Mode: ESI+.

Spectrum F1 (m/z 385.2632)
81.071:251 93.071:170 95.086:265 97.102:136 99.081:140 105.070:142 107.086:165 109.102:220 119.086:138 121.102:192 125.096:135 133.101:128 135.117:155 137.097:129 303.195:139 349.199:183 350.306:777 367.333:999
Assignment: By mass alone: 121.102 C9H13+, 109.102 C8H13+, 95.086 C7H11+, 93.071 C7H9+, 81.071 C6H9+. Formula: undetermined. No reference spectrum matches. Elutes at 419 s.

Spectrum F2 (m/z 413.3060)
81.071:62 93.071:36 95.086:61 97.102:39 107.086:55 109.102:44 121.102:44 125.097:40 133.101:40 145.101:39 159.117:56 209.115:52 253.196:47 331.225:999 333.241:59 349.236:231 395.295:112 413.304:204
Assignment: Precursor loses H2O to 395.295. The ion is C27H41O3+. A better scan would help confirm this. Elutes at 446 s.

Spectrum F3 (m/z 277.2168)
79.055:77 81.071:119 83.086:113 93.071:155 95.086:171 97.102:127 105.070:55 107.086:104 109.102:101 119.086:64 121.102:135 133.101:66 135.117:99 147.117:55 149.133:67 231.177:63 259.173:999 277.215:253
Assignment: The ion is C18H29O2+. Likely class: Fatty Acyls. (p = 1.00). Elutes at 413 s.

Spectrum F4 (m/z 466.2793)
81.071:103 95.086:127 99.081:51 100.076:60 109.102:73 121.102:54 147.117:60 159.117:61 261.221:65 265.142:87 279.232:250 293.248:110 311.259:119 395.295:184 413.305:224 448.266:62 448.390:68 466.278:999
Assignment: Tentative composition C23H41NNaO7+. Another ion of the same compound would help confirm this. (p = 0.51). Elutes at 448 s.

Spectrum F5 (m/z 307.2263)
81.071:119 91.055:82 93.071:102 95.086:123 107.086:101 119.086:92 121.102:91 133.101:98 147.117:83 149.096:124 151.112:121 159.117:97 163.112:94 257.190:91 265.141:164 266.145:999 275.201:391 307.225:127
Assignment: Precursor loses CH4O to 275.201. Tentative composition C19H31O3+. Elutes at 439 s.

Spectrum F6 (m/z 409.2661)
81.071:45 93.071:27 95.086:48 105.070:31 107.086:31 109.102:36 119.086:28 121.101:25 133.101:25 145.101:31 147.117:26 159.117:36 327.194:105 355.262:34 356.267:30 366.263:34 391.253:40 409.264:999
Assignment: By mass alone: 159.117 C12H15+, 109.102 C8H13+, 105.070 C8H9+, 95.086 C7H11+, 81.071 C6H9+. Formula: undetermined. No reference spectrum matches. Elutes at 419 s.

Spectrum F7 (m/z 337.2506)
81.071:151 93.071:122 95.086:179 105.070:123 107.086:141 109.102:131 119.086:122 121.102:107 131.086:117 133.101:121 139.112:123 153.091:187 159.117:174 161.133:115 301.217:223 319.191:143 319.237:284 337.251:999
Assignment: By mass alone: 159.117 C12H15+, 109.102 C8H13+, 107.086 C8H11+, 95.086 C7H11+, 81.071 C6H9+. Formula: undetermined. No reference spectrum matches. Elutes at 417 s.

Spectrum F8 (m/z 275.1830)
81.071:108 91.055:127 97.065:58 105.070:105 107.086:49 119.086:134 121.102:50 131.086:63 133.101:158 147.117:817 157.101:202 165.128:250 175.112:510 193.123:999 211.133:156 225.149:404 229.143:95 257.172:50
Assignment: By mass alone: 157.101 C12H13+, 147.117 C11H15+, 133.101 C10H13+, 119.086 C9H11+, 91.055 C7H7+. Formula: undetermined. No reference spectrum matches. Elutes at 421 s.

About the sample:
Organism or sample type: Mus musculus
MS platform: Q Exactive
Study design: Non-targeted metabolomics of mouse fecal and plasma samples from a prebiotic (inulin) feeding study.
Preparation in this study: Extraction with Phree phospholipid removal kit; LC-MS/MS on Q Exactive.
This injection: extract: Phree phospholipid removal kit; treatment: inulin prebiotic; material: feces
Title: Plasma and Fecal Samples
Keywords: metabolomics, plasma
Accession: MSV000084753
